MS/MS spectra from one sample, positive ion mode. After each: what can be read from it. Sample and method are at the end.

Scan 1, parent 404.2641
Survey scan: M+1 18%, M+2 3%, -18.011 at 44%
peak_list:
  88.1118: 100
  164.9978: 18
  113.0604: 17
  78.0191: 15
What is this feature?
Ion formula probably C20H38NO7+. A better scan would help confirm this. Confidence 0.84. Retention 18.5 min. CE 30.
Peak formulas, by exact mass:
- m/z 78.0191 CH4NO3+
- m/z 88.1118 C5H14N+
- m/z 113.0604 C6H9O2+

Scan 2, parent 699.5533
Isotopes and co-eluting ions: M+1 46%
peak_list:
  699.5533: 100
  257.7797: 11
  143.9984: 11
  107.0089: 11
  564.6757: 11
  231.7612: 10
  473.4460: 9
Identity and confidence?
Ion formula probably C42H76NaO6+. A better scan would help confirm this. Retention 18.5 min. CE 30.

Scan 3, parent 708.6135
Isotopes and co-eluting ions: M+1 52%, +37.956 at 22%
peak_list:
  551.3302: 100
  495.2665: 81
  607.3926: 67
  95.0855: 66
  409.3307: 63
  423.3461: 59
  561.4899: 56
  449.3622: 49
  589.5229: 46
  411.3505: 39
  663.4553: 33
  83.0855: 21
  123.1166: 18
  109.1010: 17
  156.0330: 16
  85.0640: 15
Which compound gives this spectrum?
Ion formula C43H82NO6+; adduct and structure open. Retention 18.5 min. CE 30.

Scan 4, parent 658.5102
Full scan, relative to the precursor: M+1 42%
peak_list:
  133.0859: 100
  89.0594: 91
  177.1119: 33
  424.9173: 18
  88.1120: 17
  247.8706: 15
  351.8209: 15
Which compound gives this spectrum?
Ion formula probably C33H72NO11+. Likely class: Organooxygen compounds. Confidence 0.63. Retention 18.5 min. CE 30.
Structure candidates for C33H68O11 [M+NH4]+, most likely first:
- C13-Alcohol-10-ethoxylate, CCCCCCCCCCCCCOCCOCCOCCOCCOCCOCCOCCOCCOCCOCCO: 0.16
- other: 0.84
Peak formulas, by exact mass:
- m/z 89.0594 C4H9O2+
- m/z 133.0859 C6H13O3+
- m/z 177.1119 C8H17O4+

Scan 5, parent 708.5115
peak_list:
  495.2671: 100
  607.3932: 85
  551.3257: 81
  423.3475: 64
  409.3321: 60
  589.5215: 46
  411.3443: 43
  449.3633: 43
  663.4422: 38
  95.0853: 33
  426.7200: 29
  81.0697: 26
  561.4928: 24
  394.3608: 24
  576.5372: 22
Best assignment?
By mass alone: 95.0853 C7H11+, 81.0697 C6H9+. Formula: undetermined. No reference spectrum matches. The spectrum may be mixed. Retention 18.5 min. CE 30.

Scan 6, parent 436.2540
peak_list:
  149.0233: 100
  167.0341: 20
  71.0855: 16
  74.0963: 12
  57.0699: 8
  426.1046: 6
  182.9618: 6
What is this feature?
By mass alone: 74.0963 C4H12N+, 71.0855 C5H11+, 57.0699 C4H9+. Formula: undetermined. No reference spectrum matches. The spectrum may be mixed. Retention 18.5 min. CE 30.

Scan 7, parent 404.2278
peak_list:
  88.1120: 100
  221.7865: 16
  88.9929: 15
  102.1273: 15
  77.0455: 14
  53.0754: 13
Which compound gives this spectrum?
By mass alone: 102.1273 C6H16N+, 88.1120 C5H14N+. Formula: undetermined. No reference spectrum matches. The spectrum may be mixed. Retention 18.5 min. CE 30.

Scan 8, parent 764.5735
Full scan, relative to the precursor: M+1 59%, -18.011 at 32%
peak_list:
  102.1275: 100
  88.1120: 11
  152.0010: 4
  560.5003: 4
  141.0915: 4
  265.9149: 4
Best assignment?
By mass alone: 102.1275 C6H16N+, 88.1120 C5H14N+. Formula: undetermined. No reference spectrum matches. Retention 18.5 min. CE 30.

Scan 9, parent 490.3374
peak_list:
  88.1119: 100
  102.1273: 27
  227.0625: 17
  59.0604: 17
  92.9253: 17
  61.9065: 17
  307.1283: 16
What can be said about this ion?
By mass alone: 102.1273 C6H16N+, 88.1119 C5H14N+, 59.0604 C2H7N2+. Formula: undetermined. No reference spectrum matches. The spectrum may be mixed. Retention 18.5 min. CE 30.

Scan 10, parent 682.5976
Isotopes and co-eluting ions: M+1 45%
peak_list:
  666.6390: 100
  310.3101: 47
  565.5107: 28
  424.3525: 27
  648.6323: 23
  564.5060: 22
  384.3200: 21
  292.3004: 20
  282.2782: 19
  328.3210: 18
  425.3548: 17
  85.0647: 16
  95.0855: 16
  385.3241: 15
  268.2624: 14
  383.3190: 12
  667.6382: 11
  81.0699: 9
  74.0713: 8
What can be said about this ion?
Ion formula C41H80NO6+; adduct and structure open. A better scan would help confirm this. Retention 18.5 min. CE 30.

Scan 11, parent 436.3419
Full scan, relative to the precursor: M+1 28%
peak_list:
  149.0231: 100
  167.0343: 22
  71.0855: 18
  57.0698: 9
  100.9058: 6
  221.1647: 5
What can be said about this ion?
C26H46NO4+; most likely C26H42O4 as [M+NH4]+. No structure assigned. Likely class: Benzene and substituted derivatives. Confidence 0.93. Retention 18.5 min. CE 30.
Structure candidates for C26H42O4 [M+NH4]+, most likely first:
- Dinonyl phthalate, CCCCCCCCCOC(=O)c1ccccc1C(=O)OCCCCCCCCC: 0.11
- Octyl decyl phthalate, CCCCCCCCCCOC(=O)c1ccccc1C(=O)OCCCCCCCC: 0.05
- 1-O-heptyl 2-O-undecyl benzene-1,2-dicarboxylate, CCCCCCCCCCCOC(=O)c1ccccc1C(=O)OCCCCCCC: 0.04
- bis(2-ethylheptyl) benzene-1,2-dicarboxylate, CCCCCC(CC)COC(=O)c1ccccc1C(=O)OCC(CC)CCCCC: 0.03
- other: 0.77
Peak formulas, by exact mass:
- m/z 57.0698 C4H9+
- m/z 71.0855 C5H11+
- m/z 149.0231 C8H5O3+
- m/z 167.0343 C8H7O4+

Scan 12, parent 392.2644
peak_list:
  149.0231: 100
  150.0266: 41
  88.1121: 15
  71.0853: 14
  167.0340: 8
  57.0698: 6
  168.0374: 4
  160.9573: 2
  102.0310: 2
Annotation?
Ion formula probably C19H38NO7+. Another ion of the same compound would help confirm this. Confidence 0.73. The spectrum may be mixed. Retention 18.5 min. CE 30.
Peak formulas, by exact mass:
- m/z 57.0698 C4H9+
- m/z 71.0853 C5H11+
- m/z 88.1121 C5H14N+
- m/z 149.0231 C8H5O3+
- m/z 167.0340 C8H7O4+

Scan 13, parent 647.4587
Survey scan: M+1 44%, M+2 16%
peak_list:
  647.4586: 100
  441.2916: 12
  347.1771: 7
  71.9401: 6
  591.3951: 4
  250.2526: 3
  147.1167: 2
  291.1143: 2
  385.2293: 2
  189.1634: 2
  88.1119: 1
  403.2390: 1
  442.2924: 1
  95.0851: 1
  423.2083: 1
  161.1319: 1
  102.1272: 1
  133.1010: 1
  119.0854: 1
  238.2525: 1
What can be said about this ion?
C42H64O3P+; most likely C42H63O3P as [M+H]+. No structure assigned. Likely class: Benzene and substituted derivatives. Confidence 0.72. Retention 18.5 min. CE 30.
Structure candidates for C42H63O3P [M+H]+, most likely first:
- Irgafos 168, CC(C)(C)c1ccc(OP(Oc2ccc(C(C)(C)C)cc2C(C)(C)C)Oc2ccc(C(C)(C)C)cc2C(C)(C)C)c(C(C)(C)C)c1: 0.22
- CC(C)(C)c1cc(P(c2cc(C(C)(C)C)c(O)c(C(C)(C)C)c2)c2cc(C(C)(C)C)c(O)c(C(C)(C)C)c2)cc(C(C)(C)C)c1O: 0.04
- tris(3,5-ditert-butylphenyl) phosphite, CC(C)(C)c1cc(OP(Oc2cc(C(C)(C)C)cc(C(C)(C)C)c2)Oc2cc(C(C)(C)C)cc(C(C)(C)C)c2)cc(C(C)(C)C)c1: 0.04
- other: 0.70
Peak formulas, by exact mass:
- m/z 95.0851 C7H11+
- m/z 119.0854 C9H11+
- m/z 133.1010 C10H13+
- m/z 147.1167 C11H15+
- m/z 161.1319 C12H17+
- m/z 189.1634 C14H21+
- m/z 291.1143 C16H20O3P+
- m/z 347.1771 C20H28O3P+
- m/z 403.2390 C24H36O3P+
- m/z 423.2083 C26H32O3P+
- m/z 591.3951 C38H56O3P+ (loss of C4H8)
- m/z 647.4586 C42H64O3P+ precursor

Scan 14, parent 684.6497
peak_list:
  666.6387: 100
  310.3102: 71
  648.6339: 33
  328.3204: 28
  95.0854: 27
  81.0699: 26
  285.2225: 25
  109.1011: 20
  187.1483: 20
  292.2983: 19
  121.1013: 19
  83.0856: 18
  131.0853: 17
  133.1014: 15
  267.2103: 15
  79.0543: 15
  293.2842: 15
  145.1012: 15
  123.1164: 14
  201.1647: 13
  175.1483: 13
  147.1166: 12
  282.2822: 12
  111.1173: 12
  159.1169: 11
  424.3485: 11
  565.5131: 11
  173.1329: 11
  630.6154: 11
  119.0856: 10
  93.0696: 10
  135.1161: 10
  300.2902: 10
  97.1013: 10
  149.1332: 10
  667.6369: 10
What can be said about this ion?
A weak lead: Cer 42:0;O4, C42H85NO5, [M+H]+. Confidence 0.57. The spectrum may be mixed. Retention 18.5 min. CE 30.
Peak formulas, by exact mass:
- m/z 79.0543 C6H7+
- m/z 81.0699 C6H9+
- m/z 83.0856 C6H11+
- m/z 93.0696 C7H9+
- m/z 95.0854 C7H11+
- m/z 97.1013 C7H13+
- m/z 109.1011 C8H13+
- m/z 111.1173 C8H15+
- m/z 119.0856 C9H11+
- m/z 121.1013 C9H13+
- m/z 123.1164 C9H15+
- m/z 131.0853 C10H11+
- m/z 133.1014 C10H13+
- m/z 135.1161 C10H15+
- m/z 145.1012 C11H13+
- m/z 147.1166 C11H15+
- m/z 149.1332 C11H17+
- m/z 159.1169 C12H15+
- m/z 173.1329 C13H17+
- m/z 175.1483 C13H19+
- m/z 187.1483 C14H19+
- m/z 267.2103 C20H27+
- m/z 292.2983 C20H38N+
- m/z 293.2842 C20H37O+
- m/z 310.3102 C20H40NO+
- m/z 328.3204 C20H42NO2+
- m/z 630.6154 C42H80NO2+ (loss of 3 H2O)
- m/z 666.6387 C42H84NO4+ (loss of H2O)

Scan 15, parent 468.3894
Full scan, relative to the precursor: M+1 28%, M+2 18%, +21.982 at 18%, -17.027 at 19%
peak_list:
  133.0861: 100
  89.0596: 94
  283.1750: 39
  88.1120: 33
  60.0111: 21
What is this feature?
Ion formula probably C24H54NO7+. Confidence 0.62. Retention 18.5 min. CE 30.
Peak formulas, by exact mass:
- m/z 283.1750 C12H27O7+

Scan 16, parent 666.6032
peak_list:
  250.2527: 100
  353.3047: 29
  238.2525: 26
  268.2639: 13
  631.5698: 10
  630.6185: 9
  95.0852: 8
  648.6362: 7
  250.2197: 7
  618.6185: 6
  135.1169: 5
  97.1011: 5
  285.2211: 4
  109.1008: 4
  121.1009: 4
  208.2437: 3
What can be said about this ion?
Ion formula probably C41H80NO5+. Confidence 0.64. The spectrum may be mixed. Retention 18.5 min. CE 30.
Structure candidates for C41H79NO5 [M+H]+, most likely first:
- CCCCCCCCCCCCC=CC(O)C(CO)NC(=O)CCCCCCCCCCCOC(=O)CCCCCCCCCCC (in silico): 0.07
- CCCCCCCCCCCCC=CC(O)C(CO)NC(=O)CCCCCCCCCCCCCOC(=O)CCCCCCCCC (in silico): 0.03
- other: 0.90
Peak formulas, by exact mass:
- m/z 95.0852 C7H11+
- m/z 97.1011 C7H13+
- m/z 135.1169 C10H15+
- m/z 238.2525 C16H32N+
- m/z 250.2527 C17H32N+
- m/z 268.2639 C17H34NO+
- m/z 353.3047 C22H41O3+

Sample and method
Source: Caenorhabditis elegans
MS platform: Thermo Orbitrap ID-X Tribrid
Study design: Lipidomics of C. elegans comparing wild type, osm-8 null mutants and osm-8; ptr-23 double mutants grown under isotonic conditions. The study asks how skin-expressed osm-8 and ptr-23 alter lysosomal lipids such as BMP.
Sample metadata: time: day 1 adult; method: positive mode lipidomics, C18; medium: NGM plates with OP50, 51 mM NaCl; material: whole worms (day 1 adults); genotype: wild type
Project: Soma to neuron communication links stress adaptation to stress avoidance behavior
